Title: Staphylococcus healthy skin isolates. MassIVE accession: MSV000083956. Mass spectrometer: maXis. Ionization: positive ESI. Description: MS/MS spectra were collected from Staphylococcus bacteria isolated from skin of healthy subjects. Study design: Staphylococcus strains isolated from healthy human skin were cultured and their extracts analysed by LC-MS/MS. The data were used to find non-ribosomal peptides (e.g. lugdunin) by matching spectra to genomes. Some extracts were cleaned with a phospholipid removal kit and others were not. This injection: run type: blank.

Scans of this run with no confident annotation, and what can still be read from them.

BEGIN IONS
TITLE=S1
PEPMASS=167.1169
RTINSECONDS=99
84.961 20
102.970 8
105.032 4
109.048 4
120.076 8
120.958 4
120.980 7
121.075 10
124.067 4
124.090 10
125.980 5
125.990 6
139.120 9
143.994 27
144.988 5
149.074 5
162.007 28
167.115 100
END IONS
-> Mass differences fit C2H6O to 121.075. No confident formula. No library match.

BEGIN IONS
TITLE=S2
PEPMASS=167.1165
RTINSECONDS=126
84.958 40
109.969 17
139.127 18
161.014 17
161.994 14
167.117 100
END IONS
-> Ion formula probably C9H15N2O+. This scan alone may not settle the call.

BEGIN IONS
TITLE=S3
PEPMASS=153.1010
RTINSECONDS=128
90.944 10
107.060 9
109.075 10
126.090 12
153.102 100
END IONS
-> Ion C8H13N2O+, likely [M+H]+ of C8H12N2O; structure open. (p = 0.71).
Annotated peaks: 153.102 = C8H13N2O+ precursor; 126.090 = C7H12NO+ (loss of HCN); 109.075 = C6H9N2+ (loss of C2H4O); 107.060 = C6H7N2+ (loss of C2H6O)

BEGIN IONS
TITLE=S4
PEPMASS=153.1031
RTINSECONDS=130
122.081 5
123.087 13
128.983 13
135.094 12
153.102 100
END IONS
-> Composition C8H13N2O+; not identified further. This scan alone may not settle the call.

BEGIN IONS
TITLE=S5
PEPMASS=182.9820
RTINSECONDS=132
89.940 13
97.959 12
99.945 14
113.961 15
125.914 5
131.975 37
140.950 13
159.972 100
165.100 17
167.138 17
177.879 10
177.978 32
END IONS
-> Reads as inorganic or metal-containing ion. (p = 0.80)

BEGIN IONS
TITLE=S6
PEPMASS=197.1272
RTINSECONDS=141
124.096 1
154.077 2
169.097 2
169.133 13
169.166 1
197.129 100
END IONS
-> Ion C10H17N2O2+, likely [M+H]+ of C10H16N2O2; structure open. (p = 0.71).
Annotated peaks: 197.129 = C10H17N2O2+ precursor; 169.133 = C9H17N2O+ (loss of CO); 169.097 = C8H13N2O2+ (loss of C2H4)

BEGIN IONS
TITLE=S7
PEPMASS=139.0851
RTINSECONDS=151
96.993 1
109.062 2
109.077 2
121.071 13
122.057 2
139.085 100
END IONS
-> Composition C7H11N2O+; not identified further. This scan alone may not settle the call.

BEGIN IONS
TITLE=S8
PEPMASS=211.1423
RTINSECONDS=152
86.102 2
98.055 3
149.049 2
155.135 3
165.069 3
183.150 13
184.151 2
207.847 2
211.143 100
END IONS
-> Ion formula probably C11H19N2O2+. This scan alone may not settle the call.

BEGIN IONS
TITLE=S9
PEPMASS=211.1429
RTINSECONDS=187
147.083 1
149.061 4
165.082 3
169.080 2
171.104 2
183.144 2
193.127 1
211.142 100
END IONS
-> Ion formula probably C11H19N2O2+. This scan alone may not settle the call.

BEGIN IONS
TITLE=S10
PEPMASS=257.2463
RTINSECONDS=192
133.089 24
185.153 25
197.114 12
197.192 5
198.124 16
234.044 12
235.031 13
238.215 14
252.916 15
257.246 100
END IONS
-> Ion formula probably C16H33O2+.

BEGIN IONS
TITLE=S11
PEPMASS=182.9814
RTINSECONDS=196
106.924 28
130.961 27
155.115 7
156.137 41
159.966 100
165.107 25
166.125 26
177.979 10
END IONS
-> Reads as inorganic or metal-containing ion. This scan alone may not settle the call. (p = 0.66)

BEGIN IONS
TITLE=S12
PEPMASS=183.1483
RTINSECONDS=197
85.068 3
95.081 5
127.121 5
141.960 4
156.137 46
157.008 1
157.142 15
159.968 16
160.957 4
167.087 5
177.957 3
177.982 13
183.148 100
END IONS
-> Ion formula probably C10H19N2O+.

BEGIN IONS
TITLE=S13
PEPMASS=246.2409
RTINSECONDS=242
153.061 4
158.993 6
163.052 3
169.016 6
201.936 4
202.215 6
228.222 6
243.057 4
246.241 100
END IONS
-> Ion formula probably C14H32NO2+. This scan alone may not settle the call.

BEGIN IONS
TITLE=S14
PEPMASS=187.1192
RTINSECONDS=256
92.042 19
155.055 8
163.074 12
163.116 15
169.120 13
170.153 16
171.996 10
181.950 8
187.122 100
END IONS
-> Composition C10H16N2Na+; not identified further. This ion alone may not settle the call.

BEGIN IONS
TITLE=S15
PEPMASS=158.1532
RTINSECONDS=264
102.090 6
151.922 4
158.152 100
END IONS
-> Ion C9H20NO+, likely [M+H]+ of C9H19NO; structure open. This scan alone may not settle the call. (p = 0.92).
Candidates for C9H19NO [M+H]+, with the chance of each: 0.05 N-(2-methylpropyl)pentanamide, CCCCC(=O)NCC(C)C; 0.03 N,N-dibutylformamide, CCCCN(C=O)CCCC; 0.03 3-methyl-N-(2-methylpropyl)butanamide, CC(C)CNC(=O)CC(C)C; 0.89 none of these
Annotated peaks: 158.152 = C9H20NO+ precursor; 102.090 = C5H12NO+ (loss of C4H8)
